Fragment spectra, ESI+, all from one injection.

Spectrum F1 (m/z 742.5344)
{"mz": [125.001,146.982,164.008,184.073,185.077,427.209,537.483,538.489,559.471,560.469,578.515,603.525,605.544,684.455,697.516,739.540,740.545,742.536], "intensity": [8,31,4,100,7,4,9,9,4,4,4,4,4,4,7,9,12,64], "assignment": ["","C2H5NaO4P+","C2H8NNaO4P+","","","","","","","","","","","","C38H75NaO7P+ (CH3NO lost)","","","C39H78NNaO8P+ (precursor)"]}
-> Ion formula probably C39H78NNaO8P+. This scan alone may not settle the call. Retention 674 s.

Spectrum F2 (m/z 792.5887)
{"mz": [125.000,146.983,164.015,184.074,185.075,339.296,603.530,604.541,605.555,606.554,607.546,788.600,789.549,789.612,790.553,792.589], "intensity": [7,3,3,100,11,3,3,4,8,5,2,3,5,2,7,38], "assignment": ["","","","","","","","","","C35H77NO4P+","","","","","","C46H83NO7P+ (precursor)"]}
-> Probably PC O-38:6, C46H82NO7P, as [M+H]+. Retention 677 s.

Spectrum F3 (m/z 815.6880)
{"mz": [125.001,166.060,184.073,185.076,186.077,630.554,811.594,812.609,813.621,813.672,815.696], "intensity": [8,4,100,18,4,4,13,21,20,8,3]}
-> Ion formula probably C47H94N2O6P+. The selected precursor is its M+2 isotope peak. Retention 683 s.

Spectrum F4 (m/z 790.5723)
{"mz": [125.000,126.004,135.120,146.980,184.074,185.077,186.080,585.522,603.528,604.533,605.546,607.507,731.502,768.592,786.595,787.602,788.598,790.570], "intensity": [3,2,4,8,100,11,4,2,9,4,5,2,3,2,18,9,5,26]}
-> Ion formula probably C44H82NNaO7P+. Class: Glycerophospholipids. Retention 683 s.

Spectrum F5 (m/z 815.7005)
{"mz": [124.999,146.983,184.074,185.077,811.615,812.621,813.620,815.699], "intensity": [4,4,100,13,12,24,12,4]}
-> Likely formula C47H95N2O6P ([M+H]+, ion C47H96N2O6P+). This scan alone may not settle the call. Retention 686 s.

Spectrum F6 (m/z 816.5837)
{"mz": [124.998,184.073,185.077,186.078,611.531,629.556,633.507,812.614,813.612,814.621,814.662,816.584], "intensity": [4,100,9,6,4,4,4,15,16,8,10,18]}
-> Ion formula probably C46H84NNaO7P+. Class: Glycerophospholipids. This scan alone may not settle the call. Retention 688 s.

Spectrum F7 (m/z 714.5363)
{"mz": [125.005,184.074,577.522], "intensity": [6,100,5], "assignment": ["","","C37H69O4+"]}
-> Ion formula probably C38H78NNaO7P+. Another ion of the same compound would help confirm this. Retention 698 s.

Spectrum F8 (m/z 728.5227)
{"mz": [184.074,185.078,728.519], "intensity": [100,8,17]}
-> Likely formula C40H74NO8P ([M+H]+, ion C40H75NO8P+). Retention 704 s.

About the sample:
Species: Homo sapiens
MS platform: maXis
Extract: ethyl acetate:methanol:water 2:2:1
Material: lung tissue
Clinical group: cystic fibrosis
Project: Cystic Fibrosis Human lung tissue
Tags: cystic fibrosis, human tissue, lung
